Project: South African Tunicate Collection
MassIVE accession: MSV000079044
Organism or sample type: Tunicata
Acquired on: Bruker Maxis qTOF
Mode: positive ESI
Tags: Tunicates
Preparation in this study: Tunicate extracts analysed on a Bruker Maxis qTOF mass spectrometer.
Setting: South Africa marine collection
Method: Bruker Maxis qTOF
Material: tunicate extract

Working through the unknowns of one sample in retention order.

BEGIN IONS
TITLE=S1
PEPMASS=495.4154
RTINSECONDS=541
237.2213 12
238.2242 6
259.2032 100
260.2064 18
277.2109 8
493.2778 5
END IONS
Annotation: Candidate ion formulas, none certain: C29H55N2O4+, score 0.42.

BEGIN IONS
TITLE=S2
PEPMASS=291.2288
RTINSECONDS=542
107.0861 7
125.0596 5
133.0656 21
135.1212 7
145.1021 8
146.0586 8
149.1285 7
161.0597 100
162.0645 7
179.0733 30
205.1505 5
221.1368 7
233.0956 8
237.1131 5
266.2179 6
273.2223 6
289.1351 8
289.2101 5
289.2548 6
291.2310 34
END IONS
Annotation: Unassigned.

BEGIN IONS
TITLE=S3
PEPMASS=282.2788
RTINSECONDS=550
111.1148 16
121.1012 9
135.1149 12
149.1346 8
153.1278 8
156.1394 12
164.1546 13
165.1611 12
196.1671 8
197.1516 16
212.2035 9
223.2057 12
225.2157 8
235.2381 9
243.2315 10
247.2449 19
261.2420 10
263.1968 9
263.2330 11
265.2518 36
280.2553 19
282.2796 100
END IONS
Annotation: Best ion formula, uncertain: C18H36NO+.

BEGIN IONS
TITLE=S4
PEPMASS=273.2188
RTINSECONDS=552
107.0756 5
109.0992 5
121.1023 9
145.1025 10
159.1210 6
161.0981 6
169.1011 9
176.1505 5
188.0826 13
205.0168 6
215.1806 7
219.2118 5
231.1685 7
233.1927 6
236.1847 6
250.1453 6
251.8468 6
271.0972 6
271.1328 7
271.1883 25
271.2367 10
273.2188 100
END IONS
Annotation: Best ion formula, uncertain: C17H30NaO+. Another ion of the same compound would help confirm this.

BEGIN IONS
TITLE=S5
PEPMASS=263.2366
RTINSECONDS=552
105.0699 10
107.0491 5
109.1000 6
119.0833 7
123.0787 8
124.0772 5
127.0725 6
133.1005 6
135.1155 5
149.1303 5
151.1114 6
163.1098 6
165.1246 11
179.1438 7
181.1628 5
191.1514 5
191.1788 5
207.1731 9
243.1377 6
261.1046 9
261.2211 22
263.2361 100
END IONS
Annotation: The ion is C18H31O+.

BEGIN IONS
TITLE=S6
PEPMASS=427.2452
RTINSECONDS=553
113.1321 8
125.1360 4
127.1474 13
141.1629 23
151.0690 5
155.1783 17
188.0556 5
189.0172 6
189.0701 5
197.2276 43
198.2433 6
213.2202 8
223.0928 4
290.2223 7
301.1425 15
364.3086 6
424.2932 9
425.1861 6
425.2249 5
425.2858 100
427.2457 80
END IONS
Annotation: By mass alone: 141.1629 C10H21+, 127.1474 C9H19+, 113.1321 C8H17+.

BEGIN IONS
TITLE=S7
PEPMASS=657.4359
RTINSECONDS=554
149.0595 14 C9H9O2+
163.1111 37 C11H15O+
219.1744 31 C15H23O+
267.1213 74 C14H19O5+
268.1251 19
323.1844 100 C18H27O5+
324.1880 20
379.2551 7
415.1723 26
421.2497 11
433.1848 22 C23H29O8+
434.1884 8
471.2388 27 C27H35O7+
472.2405 9
489.2483 77 C27H37O8+
490.2562 17
527.2979 46 C31H43O7+
528.3008 9
545.3105 66 C31H45O8+
546.3094 17
547.3172 11
655.3861 8
END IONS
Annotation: [M+H]+ of C39H60O8; best candidate, uncertain: CC(C)(C)c1cc(CCC(=O)OCC(CO)(CO)COC(=O)CCc2cc(C(C)(C)C)c(O)c(C(C)(C)C)c2)cc(C(C)(C)C)c1O.
Possible structures for C39H60O8 [M+H]+ (probability): CC(C)(C)c1cc(CCC(=O)OCC(CO)(CO)COC(=O)CCc2cc(C(C)(C)C)c(O)c(C(C)(C)C)c2)cc(C(C)(C)C)c1O (0.58) | CC(C)(C)c1cc(CCC(=O)OCC(C)(COC(=O)CCc2cc(C(C)(C)C)c(O)c(C(C)(C)C)c2)C(O)O)cc(C(C)(C)C)c1O (0.04) | other (0.38)

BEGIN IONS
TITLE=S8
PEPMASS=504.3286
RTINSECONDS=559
95.0864 6 C7H11+
121.1023 5 C9H13+
125.0961 10 C8H13O+
153.1269 6 C10H17O+
176.9201 5
179.1092 6
181.1190 9 C9H18NaO2+
195.1711 6 C11H24NaO+
197.0766 7
251.2362 100
252.2390 25
285.1859 6
315.6733 5
316.1434 6
335.2123 6
355.2664 6 C24H35O2+
382.2905 5 C20H41NNaO4+
459.3167 6
501.3692 6
502.3140 21
502.3832 6
504.3286 35 C27H47NNaO6+ precursor
END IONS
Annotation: Best ion formula, uncertain: C27H47NNaO6+.

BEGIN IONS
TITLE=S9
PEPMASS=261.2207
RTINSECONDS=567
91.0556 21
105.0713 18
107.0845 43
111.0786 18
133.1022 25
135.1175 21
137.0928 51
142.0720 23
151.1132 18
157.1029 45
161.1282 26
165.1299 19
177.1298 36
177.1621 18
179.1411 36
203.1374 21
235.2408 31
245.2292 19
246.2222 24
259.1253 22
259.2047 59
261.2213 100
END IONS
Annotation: Best ion formula, uncertain: C18H29O+.

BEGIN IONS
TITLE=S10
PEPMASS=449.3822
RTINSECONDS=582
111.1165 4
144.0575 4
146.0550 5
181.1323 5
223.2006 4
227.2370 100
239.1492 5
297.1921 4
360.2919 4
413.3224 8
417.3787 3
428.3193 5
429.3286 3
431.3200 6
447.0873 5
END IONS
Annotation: Candidate ion formulas, none certain: C25H53O6+, score 0.12.

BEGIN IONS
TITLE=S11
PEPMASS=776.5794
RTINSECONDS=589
124.9993 7 C2H6O4P+
184.0735 100 C5H15NO4P+
185.0767 6
186.0776 3
313.2645 3
591.5735 7 C39H75O3+
603.5345 3
774.6332 5
776.5880 3 C42H83NO9P+ precursor
END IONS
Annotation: Probably PC 34:1;O, C42H82NO9P, as [M+H]+.

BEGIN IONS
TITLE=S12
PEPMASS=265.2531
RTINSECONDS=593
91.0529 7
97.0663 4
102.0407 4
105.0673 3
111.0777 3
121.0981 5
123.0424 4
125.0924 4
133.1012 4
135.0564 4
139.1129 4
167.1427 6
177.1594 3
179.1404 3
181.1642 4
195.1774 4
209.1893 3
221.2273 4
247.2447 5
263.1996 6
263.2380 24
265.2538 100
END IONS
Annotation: Best ion formula, uncertain: C18H33O+.

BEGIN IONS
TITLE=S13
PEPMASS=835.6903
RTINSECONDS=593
125.0006 7 C2H6O4P+
146.9805 8
180.9866 9
184.0728 100 C5H15NO4P+
185.0774 8
186.0785 6
204.0800 7
305.1649 8
333.1764 6
365.1305 6
402.2235 8
424.3127 12
435.2188 15
478.3557 6
479.3195 14
482.3151 10
832.5093 5
832.6086 7
833.5197 7
835.6788 49
END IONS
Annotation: Best ion formula, uncertain: C46H96N2O8P+.

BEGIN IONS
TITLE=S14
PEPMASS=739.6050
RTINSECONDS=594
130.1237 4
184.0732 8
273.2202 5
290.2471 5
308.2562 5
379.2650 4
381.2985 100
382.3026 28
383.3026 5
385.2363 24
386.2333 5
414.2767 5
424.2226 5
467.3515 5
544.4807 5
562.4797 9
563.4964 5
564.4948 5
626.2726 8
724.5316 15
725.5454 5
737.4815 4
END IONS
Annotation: The ion is C42H84NaO8+. A better scan would help confirm this.

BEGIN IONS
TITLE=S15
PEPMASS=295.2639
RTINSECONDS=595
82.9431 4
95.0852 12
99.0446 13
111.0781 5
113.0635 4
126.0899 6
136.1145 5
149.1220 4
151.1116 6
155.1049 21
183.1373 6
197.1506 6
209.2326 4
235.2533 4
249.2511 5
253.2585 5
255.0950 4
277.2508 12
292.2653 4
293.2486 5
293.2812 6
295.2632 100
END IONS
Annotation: Best ion formula, uncertain: C19H35O2+.

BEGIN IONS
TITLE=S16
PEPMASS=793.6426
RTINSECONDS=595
125.0004 6 C2H6O4P+
184.0733 100 C5H15NO4P+
185.0770 8
265.1536 3
274.1342 3
314.3176 3
386.2316 4
394.1711 4
435.3047 3
454.3131 3
483.3253 4
789.5171 3
793.6423 49 C43H90N2O8P+ precursor
END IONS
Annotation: C43H90N2O8P+; most likely C43H86NO8P as [M+NH4]+. No structure assigned.

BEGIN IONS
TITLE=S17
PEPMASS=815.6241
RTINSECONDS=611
104.1084 9 C5H14NO+
124.9982 10 C4HN2O3+
184.0742 100 C5H15NO4P+
185.0791 12
195.0988 11 C6H15N2O5+
231.1007 7
298.1754 10
326.1780 11
354.1870 9
372.1737 21
377.2505 8 C26H33O2+
632.5572 19
639.4503 8
696.4296 11
731.9046 10
756.5349 7
757.0665 8
780.5408 10
811.5740 9
813.5623 13
813.6312 9
815.6279 25 C45H88N2O8P+ precursor
END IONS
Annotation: C45H88N2O8P+; most likely C45H84NO8P as [M+NH4]+. No structure assigned. Likely class: Glycerophospholipids.

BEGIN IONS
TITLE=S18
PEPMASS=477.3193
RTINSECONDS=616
153.0548 11 C8H9O3+
154.0569 2
193.0448 1
197.0907 1
253.0654 2
305.1731 1 C16H26NaO4+
329.2473 1 C20H34NaO2+
365.1940 5 C18H30NaO6+
366.1943 2
419.3503 1
474.2954 1
475.3641 1
475.5016 2
477.3186 100 C26H46NaO6+ precursor
END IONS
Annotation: C26H46NaO6+; most likely C26H46O6 as [M+Na]+. No structure assigned. A better scan would help confirm this.

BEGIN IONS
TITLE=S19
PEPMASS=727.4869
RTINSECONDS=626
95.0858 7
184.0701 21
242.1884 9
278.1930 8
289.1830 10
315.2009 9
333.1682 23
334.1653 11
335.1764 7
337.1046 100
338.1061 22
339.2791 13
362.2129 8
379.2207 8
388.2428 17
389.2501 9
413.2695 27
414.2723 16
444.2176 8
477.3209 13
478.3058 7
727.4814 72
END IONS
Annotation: By mass alone: 95.0858 C7H11+.

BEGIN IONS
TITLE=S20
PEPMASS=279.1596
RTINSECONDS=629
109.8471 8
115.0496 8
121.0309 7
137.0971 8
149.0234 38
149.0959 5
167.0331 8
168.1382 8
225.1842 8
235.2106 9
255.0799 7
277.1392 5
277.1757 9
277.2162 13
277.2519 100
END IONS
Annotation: C16H23O4+; most likely C16H22O4 as [M+H]+. No structure assigned. Some main peaks are unassigned, so the spectrum may be mixed.

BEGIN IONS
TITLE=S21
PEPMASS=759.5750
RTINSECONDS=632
184.0738 21
279.1586 8
391.2815 100 C22H40NaO4+
392.2845 24
393.2935 3
394.2946 4
757.4966 5
END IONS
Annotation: Best ion formula, uncertain: C44H80NaO8+.

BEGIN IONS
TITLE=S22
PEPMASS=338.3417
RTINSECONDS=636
95.0839 3
97.1005 4 C7H13+
100.0762 3 C5H10NO+
107.0855 4 C8H11+
121.1023 3 C9H13+
128.1060 3 C7H14NO+
139.1090 3
142.1219 3 C8H16NO+
156.1368 3
177.1615 3
184.1677 6
221.2256 4 C16H29+
226.2170 6 C14H28NO+
254.2827 4 C17H36N+
256.2592 4
282.2773 3
293.1645 3
303.3039 13 C22H39+
304.3031 4
321.3131 23 C22H41O+
322.3150 5
338.3418 100 C22H44NO+ precursor
END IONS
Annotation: Probably FA 22:1 amide, C22H43NO, as [M+H]+.
